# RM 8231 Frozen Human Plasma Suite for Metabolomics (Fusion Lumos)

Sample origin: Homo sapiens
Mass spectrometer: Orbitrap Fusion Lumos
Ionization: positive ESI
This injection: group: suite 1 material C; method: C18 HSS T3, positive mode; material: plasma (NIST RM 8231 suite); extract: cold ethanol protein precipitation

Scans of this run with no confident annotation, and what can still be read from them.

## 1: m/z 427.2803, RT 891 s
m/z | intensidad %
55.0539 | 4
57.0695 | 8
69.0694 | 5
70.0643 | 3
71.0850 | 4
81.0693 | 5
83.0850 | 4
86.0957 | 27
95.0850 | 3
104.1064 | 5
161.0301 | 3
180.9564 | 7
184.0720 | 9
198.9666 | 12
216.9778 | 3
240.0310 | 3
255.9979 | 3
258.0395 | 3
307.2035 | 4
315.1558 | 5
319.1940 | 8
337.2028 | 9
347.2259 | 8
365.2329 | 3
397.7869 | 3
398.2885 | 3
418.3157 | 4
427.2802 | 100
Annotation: Fragments with one fitting formula: 104.1064 C5H14NO+, 95.0850 C7H11+, 86.0957 C5H12N+, 83.0850 C6H11+, 81.0693 C6H9+, 71.0850 C5H11+, 70.0643 C4H8N+, 69.0694 C5H9+, 57.0695 C4H9+, 55.0539 C4H7+.

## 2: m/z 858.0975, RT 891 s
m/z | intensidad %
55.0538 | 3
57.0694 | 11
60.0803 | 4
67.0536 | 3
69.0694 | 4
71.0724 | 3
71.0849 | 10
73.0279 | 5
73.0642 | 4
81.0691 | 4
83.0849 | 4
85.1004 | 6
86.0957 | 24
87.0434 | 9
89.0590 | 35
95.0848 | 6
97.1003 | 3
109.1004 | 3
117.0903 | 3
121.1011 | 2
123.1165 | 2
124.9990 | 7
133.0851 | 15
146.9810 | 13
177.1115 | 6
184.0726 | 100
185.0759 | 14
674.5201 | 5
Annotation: Fragments with one fitting formula: 133.0851 C6H13O3+, 95.0848 C7H11+, 89.0590 C4H9O2+, 87.0434 C4H7O2+, 86.0957 C5H12N+, 85.1004 C6H13+, 73.0279 C3H5O2+, 71.0849 C5H11+, 57.0694 C4H9+.

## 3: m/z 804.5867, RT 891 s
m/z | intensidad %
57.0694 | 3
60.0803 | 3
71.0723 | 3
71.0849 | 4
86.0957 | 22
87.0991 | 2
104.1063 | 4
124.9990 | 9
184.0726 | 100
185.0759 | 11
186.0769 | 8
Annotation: Ion formula probably C47H83NO7P+.
Annotated peaks: 184.0726 = C5H15NO4P+; 124.9990 = C2H6O4P+; 86.0957 = C5H12N+

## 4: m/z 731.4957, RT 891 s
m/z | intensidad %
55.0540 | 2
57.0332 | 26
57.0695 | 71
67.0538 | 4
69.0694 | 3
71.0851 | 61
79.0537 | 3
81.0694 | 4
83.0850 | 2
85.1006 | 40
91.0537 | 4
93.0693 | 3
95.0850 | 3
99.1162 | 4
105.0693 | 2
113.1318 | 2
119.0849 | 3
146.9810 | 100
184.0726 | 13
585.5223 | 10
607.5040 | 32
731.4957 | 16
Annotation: Ion formula probably C41H73NaO7P+. This ion alone may not settle the call.
Annotated peaks: 731.4957 = C41H73NaO7P+ precursor; 184.0726 = C9H12O4+•; 146.9810 = C2H5NaO4P+; 85.1006 = C6H13+; 71.0851 = C5H11+; 57.0695 = C4H9+; 57.0332 = C3H5O+

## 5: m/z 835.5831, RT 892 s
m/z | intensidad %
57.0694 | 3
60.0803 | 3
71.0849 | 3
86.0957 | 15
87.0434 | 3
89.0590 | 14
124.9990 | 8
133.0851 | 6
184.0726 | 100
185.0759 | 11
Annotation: Fragments with one fitting formula: 133.0851 C6H13O3+, 89.0590 C4H9O2+, 86.0957 C5H12N+.

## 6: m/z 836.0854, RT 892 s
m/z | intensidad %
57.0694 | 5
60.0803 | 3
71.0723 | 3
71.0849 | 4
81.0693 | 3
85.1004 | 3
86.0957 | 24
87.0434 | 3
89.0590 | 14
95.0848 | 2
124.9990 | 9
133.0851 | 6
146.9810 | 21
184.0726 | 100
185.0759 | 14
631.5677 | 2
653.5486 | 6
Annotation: Fragments with one fitting formula: 133.0851 C6H13O3+, 89.0590 C4H9O2+, 86.0957 C5H12N+, 57.0694 C4H9+.

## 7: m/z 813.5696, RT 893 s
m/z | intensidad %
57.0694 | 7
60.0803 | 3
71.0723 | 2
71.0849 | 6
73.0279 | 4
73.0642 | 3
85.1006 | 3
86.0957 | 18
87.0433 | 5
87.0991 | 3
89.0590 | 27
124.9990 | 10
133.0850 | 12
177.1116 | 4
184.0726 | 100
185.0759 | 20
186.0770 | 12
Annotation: Ion formula probably C42H83N2NaO9P+. This ion alone may not settle the call.
Annotated peaks: 87.0433 = C4H7O2+; 86.0957 = C5H12N+; 71.0849 = C5H11+; 57.0694 = C4H9+

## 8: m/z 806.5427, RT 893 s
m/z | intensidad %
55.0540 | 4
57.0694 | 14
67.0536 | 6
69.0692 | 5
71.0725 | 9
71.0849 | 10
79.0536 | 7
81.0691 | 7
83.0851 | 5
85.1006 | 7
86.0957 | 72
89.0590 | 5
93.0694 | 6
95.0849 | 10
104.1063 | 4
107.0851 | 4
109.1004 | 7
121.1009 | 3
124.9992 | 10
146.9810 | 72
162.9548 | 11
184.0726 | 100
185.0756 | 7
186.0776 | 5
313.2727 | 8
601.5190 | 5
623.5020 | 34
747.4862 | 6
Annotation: Fragments with one fitting formula: 109.1004 C8H13+, 95.0849 C7H11+, 93.0694 C7H9+, 89.0590 C4H9O2+, 86.0957 C5H12N+, 85.1006 C6H13+, 81.0691 C6H9+, 79.0536 C6H7+, 71.0849 C5H11+, 69.0692 C5H9+, 67.0536 C5H7+, 57.0694 C4H9+.

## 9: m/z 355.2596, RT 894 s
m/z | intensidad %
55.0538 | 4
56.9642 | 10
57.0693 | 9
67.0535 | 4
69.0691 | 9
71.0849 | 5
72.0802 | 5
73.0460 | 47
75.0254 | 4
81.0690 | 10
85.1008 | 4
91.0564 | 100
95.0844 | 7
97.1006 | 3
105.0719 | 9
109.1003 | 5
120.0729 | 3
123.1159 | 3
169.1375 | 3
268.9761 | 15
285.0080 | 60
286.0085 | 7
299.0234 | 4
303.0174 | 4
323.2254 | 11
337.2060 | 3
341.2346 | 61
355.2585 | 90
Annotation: Composition C22H36NaO2+; not identified further. This ion alone may not settle the call. Some main peaks are unassigned, so the spectrum may be mixed.

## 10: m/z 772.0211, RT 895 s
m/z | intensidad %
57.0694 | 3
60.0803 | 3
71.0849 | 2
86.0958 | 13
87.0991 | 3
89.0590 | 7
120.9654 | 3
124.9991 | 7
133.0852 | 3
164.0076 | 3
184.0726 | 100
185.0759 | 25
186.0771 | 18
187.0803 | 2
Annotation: Fragments with one fitting formula: 89.0590 C4H9O2+, 86.0958 C5H12N+.

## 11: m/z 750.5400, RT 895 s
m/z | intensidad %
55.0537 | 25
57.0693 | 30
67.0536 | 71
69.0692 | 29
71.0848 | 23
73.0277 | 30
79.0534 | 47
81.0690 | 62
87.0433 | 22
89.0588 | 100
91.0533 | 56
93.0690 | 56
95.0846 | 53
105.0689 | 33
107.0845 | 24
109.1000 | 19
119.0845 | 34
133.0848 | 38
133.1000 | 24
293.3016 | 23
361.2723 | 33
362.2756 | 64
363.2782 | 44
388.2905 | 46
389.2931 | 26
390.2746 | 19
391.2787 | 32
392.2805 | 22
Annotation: Ion formula probably C43H77NO7P+.
Annotated peaks: 390.2746 = C20H41NO4P+; 361.2723 = C23H37O3+; 133.1000 = C10H13+; 119.0845 = C9H11+; 109.1000 = C8H13+; 107.0845 = C8H11+; 105.0689 = C8H9+; 95.0846 = C7H11+; 93.0690 = C7H9+; 91.0533 = C7H7+; 87.0433 = C4H7O2+; 81.0690 = C6H9+; 79.0534 = C6H7+; 73.0277 = C3H5O2+; 71.0848 = C5H11+; 69.0692 = C5H9+; 67.0536 = C5H7+; 57.0693 = C4H9+; 55.0537 = C4H7+

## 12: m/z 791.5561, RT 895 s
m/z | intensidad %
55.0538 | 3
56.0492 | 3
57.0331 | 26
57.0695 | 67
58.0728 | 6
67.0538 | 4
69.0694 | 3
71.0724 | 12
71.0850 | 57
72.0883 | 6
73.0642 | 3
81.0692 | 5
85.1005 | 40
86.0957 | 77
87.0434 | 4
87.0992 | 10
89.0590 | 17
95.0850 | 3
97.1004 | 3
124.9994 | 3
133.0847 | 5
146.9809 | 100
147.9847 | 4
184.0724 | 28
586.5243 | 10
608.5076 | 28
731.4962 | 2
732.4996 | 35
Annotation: Fragments with one fitting formula: 133.0847 C6H13O3+, 89.0590 C4H9O2+, 86.0957 C5H12N+, 85.1005 C6H13+, 71.0850 C5H11+, 57.0695 C4H9+, 57.0331 C3H5O+.

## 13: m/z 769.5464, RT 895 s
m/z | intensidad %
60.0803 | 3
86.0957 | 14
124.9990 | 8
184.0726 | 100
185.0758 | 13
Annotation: C42H78N2O8P+; most likely C42H74NO8P as [M+NH4]+. No structure assigned.
Annotated peaks: 184.0726 = C5H15NO4P+; 124.9990 = C2H6O4P+; 86.0957 = C5H12N+

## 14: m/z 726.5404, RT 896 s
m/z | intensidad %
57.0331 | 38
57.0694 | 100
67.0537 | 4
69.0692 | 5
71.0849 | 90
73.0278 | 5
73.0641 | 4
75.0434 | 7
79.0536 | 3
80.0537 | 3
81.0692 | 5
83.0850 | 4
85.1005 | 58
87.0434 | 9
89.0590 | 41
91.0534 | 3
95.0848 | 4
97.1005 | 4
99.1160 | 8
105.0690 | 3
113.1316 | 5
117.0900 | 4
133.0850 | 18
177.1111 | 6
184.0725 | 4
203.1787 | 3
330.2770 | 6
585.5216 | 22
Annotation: Ion formula probably C41H77NO7P+.
Annotated peaks: 585.5216 = C39H69O3+; 330.2770 = C22H36NO+; 117.0900 = C6H13O2+; 113.1316 = C8H17+; 99.1160 = C7H15+; 97.1005 = C7H13+; 95.0848 = C7H11+; 87.0434 = C4H7O2+; 85.1005 = C6H13+; 83.0850 = C6H11+; 81.0692 = C6H9+; 75.0434 = C3H7O2+; 73.0641 = C4H9O+; 73.0278 = C3H5O2+; 71.0849 = C5H11+; 69.0692 = C5H9+; 67.0537 = C5H7+; 57.0694 = C4H9+; 57.0331 = C3H5O+

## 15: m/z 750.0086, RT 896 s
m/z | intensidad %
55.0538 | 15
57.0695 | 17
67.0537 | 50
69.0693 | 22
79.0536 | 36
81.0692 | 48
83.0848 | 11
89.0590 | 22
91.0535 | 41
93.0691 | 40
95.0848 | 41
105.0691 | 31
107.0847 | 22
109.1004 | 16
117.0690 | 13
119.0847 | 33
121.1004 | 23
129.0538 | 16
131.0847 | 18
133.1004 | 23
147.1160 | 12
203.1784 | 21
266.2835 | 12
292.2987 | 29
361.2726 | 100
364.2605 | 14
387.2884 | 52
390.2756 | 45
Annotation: Fragments with one fitting formula: 147.1160 C11H15+, 133.1004 C10H13+, 131.0847 C10H11+, 129.0538 C6H9O3+, 121.1004 C9H13+, 119.0847 C9H11+, 117.0690 C9H9+, 109.1004 C8H13+, 107.0847 C8H11+, 105.0691 C8H9+, 95.0848 C7H11+, 93.0691 C7H9+, 91.0535 C7H7+, 89.0590 C4H9O2+, 83.0848 C6H11+, 81.0692 C6H9+, 79.0536 C6H7+, 69.0693 C5H9+, 67.0537 C5H7+, 57.0695 C4H9+, 55.0538 C4H7+.

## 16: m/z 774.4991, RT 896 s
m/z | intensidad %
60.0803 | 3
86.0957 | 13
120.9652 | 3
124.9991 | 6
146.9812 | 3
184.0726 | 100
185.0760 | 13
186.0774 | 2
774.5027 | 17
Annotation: Ion formula probably C42H74NNaO8P+. This ion alone may not settle the call.
Annotated peaks: 774.5027 = C42H74NNaO8P+ precursor; 86.0957 = C5H12N+

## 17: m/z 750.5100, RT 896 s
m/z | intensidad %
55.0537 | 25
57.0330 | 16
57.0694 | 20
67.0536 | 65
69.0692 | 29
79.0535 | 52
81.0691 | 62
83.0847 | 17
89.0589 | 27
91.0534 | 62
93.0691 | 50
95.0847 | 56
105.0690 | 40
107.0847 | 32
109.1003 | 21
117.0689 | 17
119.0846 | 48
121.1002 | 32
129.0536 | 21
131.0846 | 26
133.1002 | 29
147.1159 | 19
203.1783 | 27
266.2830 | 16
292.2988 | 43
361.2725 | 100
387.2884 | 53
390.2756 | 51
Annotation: Fragments with one fitting formula: 147.1159 C11H15+, 133.1002 C10H13+, 131.0846 C10H11+, 129.0536 C6H9O3+, 121.1002 C9H13+, 119.0846 C9H11+, 117.0689 C9H9+, 109.1003 C8H13+, 107.0847 C8H11+, 105.0690 C8H9+, 95.0847 C7H11+, 93.0691 C7H9+, 91.0534 C7H7+, 89.0589 C4H9O2+, 83.0847 C6H11+, 81.0691 C6H9+, 79.0535 C6H7+, 69.0692 C5H9+, 67.0536 C5H7+, 57.0694 C4H9+, 57.0330 C3H5O+, 55.0537 C4H7+. Formula candidates: C40H73NNaO10+ 0.12.

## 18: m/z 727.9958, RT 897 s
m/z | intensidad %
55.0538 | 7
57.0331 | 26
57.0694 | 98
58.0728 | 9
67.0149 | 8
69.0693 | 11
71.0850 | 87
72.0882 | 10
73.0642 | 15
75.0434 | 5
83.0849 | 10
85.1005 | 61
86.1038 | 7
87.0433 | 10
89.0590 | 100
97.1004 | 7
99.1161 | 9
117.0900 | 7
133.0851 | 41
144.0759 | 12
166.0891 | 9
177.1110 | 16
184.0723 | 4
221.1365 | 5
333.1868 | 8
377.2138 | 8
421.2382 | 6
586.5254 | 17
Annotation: Fragments with one fitting formula: 144.0759 C5H10N3O2+, 133.0851 C6H13O3+, 117.0900 C6H13O2+, 99.1161 C7H15+, 97.1004 C7H13+, 89.0590 C4H9O2+, 87.0433 C4H7O2+, 85.1005 C6H13+, 83.0849 C6H11+, 73.0642 C4H9O+, 71.0850 C5H11+, 69.0693 C5H9+, 57.0694 C4H9+, 57.0331 C3H5O+, 55.0538 C4H7+.

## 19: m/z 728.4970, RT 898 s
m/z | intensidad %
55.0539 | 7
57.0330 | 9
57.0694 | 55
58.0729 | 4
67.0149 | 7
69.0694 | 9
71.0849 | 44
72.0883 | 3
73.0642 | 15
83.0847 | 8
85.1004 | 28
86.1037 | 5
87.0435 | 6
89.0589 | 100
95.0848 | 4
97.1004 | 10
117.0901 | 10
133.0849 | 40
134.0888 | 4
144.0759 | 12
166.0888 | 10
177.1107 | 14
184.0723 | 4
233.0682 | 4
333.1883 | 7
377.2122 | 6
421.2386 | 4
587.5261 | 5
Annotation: Fragments with one fitting formula: 144.0759 C5H10N3O2+, 133.0849 C6H13O3+, 117.0901 C6H13O2+, 97.1004 C7H13+, 89.0589 C4H9O2+, 87.0435 C4H7O2+, 85.1004 C6H13+, 83.0847 C6H11+, 73.0642 C4H9O+, 71.0849 C5H11+, 69.0694 C5H9+, 57.0694 C4H9+, 57.0330 C3H5O+, 55.0539 C4H7+.
